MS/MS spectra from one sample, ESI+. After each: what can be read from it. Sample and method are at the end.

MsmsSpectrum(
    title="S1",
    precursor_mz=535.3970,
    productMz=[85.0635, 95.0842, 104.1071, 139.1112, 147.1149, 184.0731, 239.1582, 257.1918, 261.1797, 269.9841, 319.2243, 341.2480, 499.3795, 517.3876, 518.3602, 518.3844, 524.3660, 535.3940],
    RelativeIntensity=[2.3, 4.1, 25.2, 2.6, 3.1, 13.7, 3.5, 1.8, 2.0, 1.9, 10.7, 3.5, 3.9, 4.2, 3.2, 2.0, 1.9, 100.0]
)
Precursor loses H2O to 517.3876. Small ions: 139.1112 C9H15O+, 104.1071 C5H14NO+. Commonly read as 104.1071 (choline), though other structures fit.

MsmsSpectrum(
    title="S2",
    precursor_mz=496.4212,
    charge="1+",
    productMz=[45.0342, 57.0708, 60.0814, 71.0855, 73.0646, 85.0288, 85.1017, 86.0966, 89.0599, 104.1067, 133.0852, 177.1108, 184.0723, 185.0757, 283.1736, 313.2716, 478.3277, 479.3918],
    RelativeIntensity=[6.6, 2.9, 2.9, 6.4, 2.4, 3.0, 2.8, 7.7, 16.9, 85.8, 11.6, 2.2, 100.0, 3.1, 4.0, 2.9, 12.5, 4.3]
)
Small ions: 104.1067 C5H14NO+, 89.0599 C4H9O2+, 86.0966 C5H12N+, 71.0855 C5H11+. Commonly read as 104.1067 (choline), 89.0599 (polyethylene glycol unit), though other structures fit.

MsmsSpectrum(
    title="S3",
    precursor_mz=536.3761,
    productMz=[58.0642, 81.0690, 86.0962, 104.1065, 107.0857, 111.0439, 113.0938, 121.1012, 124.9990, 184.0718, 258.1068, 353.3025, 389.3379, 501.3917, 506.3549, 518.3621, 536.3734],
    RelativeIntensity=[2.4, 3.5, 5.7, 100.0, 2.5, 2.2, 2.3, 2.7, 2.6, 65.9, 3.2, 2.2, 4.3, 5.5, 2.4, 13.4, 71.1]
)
Small ions: 104.1065 C5H14NO+, 86.0962 C5H12N+. Commonly read as 104.1065 (choline), though other structures fit.

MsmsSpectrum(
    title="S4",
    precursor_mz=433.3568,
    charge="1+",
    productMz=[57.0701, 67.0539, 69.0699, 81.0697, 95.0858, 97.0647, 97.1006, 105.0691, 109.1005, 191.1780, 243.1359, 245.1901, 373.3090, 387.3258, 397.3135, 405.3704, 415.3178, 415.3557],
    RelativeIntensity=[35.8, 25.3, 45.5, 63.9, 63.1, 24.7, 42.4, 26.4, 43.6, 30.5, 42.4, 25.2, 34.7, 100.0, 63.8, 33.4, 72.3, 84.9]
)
Small ions: 109.1005 C8H13+, 105.0691 C8H9+, 97.1006 C7H13+, 97.0647 C6H9O+, 95.0858 C7H11+, 81.0697 C6H9+, 69.0699 C5H9+, 67.0539 C5H7+, 57.0701 C4H9+.

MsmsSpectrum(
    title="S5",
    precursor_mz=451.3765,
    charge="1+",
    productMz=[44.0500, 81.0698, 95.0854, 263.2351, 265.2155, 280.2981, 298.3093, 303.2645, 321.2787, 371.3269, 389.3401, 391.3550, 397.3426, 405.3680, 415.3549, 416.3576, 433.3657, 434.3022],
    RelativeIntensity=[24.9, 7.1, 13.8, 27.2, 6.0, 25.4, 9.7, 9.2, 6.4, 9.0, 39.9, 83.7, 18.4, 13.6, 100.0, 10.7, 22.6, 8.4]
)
Precursor loses H2O to 433.3657, 2 H2O to 415.3549, C2H4O2 to 391.3550. Small ions: 95.0854 C7H11+, 81.0698 C6H9+, 44.0500 C2H6N+.

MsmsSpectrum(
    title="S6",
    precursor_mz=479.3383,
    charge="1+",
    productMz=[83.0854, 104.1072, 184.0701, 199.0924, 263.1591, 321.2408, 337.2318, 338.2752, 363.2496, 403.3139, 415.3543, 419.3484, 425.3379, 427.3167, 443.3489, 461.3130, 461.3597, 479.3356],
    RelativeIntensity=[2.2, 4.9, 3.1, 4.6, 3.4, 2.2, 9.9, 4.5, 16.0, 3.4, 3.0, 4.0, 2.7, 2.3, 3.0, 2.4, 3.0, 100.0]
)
Small ions: 104.1072 C5H14NO+, 83.0854 C6H11+. Commonly read as 104.1072 (choline), though other structures fit.

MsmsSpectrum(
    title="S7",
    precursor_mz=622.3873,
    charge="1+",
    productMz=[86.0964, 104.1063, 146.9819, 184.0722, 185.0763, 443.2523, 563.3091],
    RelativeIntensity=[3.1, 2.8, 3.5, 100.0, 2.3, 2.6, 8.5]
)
A weak lead: PC 26:5, C34H58NO8P, [M+H-H2O]+.
Annotated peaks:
184.0722 = C5H15NO4P+

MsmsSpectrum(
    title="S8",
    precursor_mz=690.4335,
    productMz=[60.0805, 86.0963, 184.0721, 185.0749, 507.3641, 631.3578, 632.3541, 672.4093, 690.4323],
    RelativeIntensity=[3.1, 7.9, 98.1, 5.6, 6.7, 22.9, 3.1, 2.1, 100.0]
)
Tentative composition C33H66NNaO10P+.
Annotated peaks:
690.4323 = precursor
631.3578 = C30H57NaO10P+
507.3641 = C28H52NaO6+
86.0963 = C5H12N+

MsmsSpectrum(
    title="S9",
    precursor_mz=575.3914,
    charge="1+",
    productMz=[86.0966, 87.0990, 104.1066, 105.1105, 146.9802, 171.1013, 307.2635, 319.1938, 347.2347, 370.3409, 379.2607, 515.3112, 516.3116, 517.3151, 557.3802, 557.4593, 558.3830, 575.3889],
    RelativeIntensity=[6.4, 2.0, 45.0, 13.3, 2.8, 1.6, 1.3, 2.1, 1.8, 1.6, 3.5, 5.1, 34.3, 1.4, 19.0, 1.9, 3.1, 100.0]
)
Precursor loses H2O to 557.3802. Small ions: 104.1066 C5H14NO+, 86.0966 C5H12N+. Commonly read as 104.1066 (choline), though other structures fit.

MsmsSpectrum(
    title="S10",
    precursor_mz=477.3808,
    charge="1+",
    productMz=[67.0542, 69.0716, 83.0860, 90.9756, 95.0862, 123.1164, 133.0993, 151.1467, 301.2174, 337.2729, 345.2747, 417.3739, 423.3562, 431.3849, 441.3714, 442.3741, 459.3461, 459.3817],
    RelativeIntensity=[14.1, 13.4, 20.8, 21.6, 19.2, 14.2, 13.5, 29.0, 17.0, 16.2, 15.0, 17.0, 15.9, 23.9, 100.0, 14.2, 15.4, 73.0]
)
Small ions: 123.1164 C9H15+, 83.0860 C6H11+, 67.0542 C5H7+.

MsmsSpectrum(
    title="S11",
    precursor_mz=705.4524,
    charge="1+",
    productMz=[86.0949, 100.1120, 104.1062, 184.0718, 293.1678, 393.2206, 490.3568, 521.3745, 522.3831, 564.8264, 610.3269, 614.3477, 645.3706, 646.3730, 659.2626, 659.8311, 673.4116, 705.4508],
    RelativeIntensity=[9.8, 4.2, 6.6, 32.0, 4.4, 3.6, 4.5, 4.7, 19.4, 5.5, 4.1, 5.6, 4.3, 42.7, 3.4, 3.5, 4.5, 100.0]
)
Small ions: 104.1062 C5H14NO+, 100.1120 C6H14N+. Commonly read as 104.1062 (choline), though other structures fit.

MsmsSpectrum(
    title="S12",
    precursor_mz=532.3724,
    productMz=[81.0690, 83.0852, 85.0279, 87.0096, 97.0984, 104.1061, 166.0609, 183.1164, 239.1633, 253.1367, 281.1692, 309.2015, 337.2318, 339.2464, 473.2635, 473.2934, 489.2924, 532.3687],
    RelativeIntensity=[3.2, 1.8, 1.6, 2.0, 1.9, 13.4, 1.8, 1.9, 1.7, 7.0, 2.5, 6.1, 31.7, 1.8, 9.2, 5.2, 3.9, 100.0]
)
Small ions: 104.1061 C5H14NO+, 83.0852 C6H11+. Commonly read as 104.1061 (choline), though other structures fit.

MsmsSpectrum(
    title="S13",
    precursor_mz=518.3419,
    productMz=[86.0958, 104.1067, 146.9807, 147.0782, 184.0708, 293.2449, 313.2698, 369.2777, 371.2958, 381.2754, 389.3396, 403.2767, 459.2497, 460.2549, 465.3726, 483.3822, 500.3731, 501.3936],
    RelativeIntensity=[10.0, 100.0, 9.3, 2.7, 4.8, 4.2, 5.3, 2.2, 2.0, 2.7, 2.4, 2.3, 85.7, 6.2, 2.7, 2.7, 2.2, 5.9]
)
Small ions: 104.1067 C5H14NO+, 86.0958 C5H12N+. Commonly read as 104.1067 (choline), though other structures fit.

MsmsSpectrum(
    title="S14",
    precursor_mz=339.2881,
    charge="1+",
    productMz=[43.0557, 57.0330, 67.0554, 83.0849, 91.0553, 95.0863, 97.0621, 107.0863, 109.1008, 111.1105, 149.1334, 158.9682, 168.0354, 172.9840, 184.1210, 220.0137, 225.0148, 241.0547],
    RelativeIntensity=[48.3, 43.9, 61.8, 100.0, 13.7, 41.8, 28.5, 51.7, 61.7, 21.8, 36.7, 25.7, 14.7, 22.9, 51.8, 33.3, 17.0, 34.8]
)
The ion is C21H39O3+.

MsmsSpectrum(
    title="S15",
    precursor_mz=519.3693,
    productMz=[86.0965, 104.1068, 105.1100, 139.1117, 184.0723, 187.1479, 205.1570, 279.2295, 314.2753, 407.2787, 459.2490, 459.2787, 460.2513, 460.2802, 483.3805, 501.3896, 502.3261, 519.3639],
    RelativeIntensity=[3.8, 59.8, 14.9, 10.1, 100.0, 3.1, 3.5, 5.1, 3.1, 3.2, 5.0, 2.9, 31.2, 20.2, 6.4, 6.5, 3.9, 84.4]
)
Small ions: 139.1117 C9H15O+, 104.1068 C5H14NO+. Commonly read as 104.1068 (choline), though other structures fit.

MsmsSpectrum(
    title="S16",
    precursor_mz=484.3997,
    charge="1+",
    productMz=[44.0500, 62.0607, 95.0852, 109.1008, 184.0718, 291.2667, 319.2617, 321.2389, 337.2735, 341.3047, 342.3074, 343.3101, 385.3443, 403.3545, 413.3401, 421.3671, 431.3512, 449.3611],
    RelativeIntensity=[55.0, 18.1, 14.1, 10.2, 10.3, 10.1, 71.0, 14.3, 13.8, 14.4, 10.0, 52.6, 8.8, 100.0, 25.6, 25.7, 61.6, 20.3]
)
Tentative composition C28H54NO5+.
Annotated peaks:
449.3611 = C28H49O4+
431.3512 = C28H47O3+
421.3671 = C27H49O3+
413.3401 = C28H45O2+
403.3545 = C27H47O2+
385.3443 = C27H45O+
341.3047 = C21H41O3+
337.2735 = C21H37O3+
291.2667 = C20H35O+
184.0718 = C9H12O4+•
109.1008 = C8H13+
95.0852 = C7H11+

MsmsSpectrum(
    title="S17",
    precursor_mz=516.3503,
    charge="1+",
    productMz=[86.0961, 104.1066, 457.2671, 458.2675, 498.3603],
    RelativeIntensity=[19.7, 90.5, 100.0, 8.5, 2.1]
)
Candidate ion formulas, none certain: C27H50NO8+ (64% of fragment height). Small ions: 104.1066 C5H14NO+, 86.0961 C5H12N+. Commonly read as 104.1066 (choline), 86.0961 (leucine or isoleucine immonium), though other structures fit.

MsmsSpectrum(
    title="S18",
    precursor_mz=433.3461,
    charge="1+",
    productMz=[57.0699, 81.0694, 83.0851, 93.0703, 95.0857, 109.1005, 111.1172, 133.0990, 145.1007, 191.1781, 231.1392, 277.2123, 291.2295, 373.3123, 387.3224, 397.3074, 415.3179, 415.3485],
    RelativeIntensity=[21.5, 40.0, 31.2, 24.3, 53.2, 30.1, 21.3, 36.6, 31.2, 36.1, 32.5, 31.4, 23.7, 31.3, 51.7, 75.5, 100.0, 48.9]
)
Small ions: 145.1007 C11H13+, 111.1172 C8H15+, 109.1005 C8H13+, 95.0857 C7H11+, 93.0703 C7H9+, 83.0851 C6H11+, 81.0694 C6H9+, 57.0699 C4H9+.

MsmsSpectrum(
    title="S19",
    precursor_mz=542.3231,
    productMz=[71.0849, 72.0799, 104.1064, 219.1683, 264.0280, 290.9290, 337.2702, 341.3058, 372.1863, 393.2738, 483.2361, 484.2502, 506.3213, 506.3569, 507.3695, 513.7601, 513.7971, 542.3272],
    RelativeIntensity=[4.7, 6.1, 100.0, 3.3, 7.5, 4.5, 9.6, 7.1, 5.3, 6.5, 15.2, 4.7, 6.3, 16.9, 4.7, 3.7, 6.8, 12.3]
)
A weak lead: LPC 20:5, C28H48NO7P, [M+H]+.
Annotated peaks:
542.3272 = precursor
104.1064 = C5H14NO+
72.0799 = C4H10N+
71.0849 = C5H11+

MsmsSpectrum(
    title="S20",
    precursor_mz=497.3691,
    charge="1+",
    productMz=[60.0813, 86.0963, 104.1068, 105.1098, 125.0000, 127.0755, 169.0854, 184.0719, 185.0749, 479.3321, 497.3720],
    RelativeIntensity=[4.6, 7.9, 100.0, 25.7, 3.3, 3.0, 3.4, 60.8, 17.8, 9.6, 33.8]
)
Small ions: 104.1068 C5H14NO+, 86.0963 C5H12N+. Commonly read as 104.1068 (choline), though other structures fit.

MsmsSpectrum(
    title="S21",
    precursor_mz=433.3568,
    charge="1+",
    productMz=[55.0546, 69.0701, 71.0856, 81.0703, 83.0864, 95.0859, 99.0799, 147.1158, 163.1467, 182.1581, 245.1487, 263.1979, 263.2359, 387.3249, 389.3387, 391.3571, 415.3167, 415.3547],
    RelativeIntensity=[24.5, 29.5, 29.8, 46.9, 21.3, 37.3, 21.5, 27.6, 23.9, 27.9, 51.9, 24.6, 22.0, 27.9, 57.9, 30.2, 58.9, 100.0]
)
Small ions: 99.0799 C6H11O+, 95.0859 C7H11+, 81.0703 C6H9+, 71.0856 C5H11+, 69.0701 C5H9+, 55.0546 C4H7+.

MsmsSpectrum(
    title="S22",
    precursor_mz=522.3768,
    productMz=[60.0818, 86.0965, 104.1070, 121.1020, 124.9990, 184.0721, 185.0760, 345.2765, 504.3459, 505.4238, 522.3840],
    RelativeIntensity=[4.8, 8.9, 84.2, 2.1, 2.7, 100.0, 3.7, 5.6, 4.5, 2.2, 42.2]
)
Small ions: 104.1070 C5H14NO+, 86.0965 C5H12N+. Commonly read as 104.1070 (choline), though other structures fit.

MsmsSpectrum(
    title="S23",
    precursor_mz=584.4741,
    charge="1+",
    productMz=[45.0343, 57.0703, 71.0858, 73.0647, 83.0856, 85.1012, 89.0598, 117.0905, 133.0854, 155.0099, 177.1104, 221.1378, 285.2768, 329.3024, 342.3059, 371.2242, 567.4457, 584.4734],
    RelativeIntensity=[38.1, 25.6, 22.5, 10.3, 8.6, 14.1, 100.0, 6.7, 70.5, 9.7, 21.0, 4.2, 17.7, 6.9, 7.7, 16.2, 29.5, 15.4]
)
[M+NH4]+ of C30H62O9; a weak lead is CCCCCCCCCCCCCCOCCOCCOCCOCCOCCOCCOCCOCCO or something close to it.
Chance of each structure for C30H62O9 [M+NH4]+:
CCCCCCCCCCCCCCOCCOCCOCCOCCOCCOCCOCCOCCO: 0.68
other: 0.32
Annotated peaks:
584.4734 = precursor
567.4457 = C30H63O9+
221.1378 = C10H21O5+
133.0854 = C6H13O3+
117.0905 = C6H13O2+
89.0598 = C4H9O2+
85.1012 = C6H13+
83.0856 = C6H11+
73.0647 = C4H9O+
71.0858 = C5H11+
57.0703 = C4H9+
45.0343 = C2H5O+

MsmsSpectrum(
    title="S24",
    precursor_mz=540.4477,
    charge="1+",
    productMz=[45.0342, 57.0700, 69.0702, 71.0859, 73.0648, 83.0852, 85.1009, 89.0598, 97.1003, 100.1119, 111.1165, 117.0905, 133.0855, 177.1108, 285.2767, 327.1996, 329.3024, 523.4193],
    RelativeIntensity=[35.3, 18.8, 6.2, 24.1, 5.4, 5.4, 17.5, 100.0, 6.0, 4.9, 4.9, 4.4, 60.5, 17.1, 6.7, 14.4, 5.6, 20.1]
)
C28H62NO8+; most likely C28H58O8 as [M+NH4]+. No structure assigned. Likely class: Organooxygen compounds. A better scan would help confirm this.
Chance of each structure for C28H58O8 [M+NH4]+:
CCCCCCCCCCCCCCOCCOCCOCCOCCOCCOCCOCCO: 0.47
other: 0.53
Annotated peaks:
523.4193 = C28H59O8+
327.1996 = C14H31O8+
117.0905 = C6H13O2+
111.1165 = C8H15+
97.1003 = C7H13+
85.1009 = C6H13+
83.0852 = C6H11+
73.0648 = C4H9O+
71.0859 = C5H11+
69.0702 = C5H9+
57.0700 = C4H9+
45.0342 = C2H5O+

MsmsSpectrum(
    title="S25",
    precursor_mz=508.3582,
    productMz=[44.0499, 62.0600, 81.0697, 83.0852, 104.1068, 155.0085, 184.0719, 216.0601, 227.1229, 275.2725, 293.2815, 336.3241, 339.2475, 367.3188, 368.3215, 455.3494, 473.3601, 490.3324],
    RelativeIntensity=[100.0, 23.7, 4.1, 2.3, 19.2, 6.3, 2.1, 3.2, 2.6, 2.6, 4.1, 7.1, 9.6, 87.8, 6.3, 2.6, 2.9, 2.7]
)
Small ions: 104.1068 C5H14NO+, 62.0600 C2H8NO+, 44.0499 C2H6N+. Commonly read as 104.1068 (choline), though other structures fit.

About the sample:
Sample origin: Homo sapiens
Mass spectrometer: 6545 Q-TOF LC/MS
Study: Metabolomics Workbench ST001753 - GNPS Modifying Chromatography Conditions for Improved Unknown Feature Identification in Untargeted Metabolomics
Keywords: GNPS
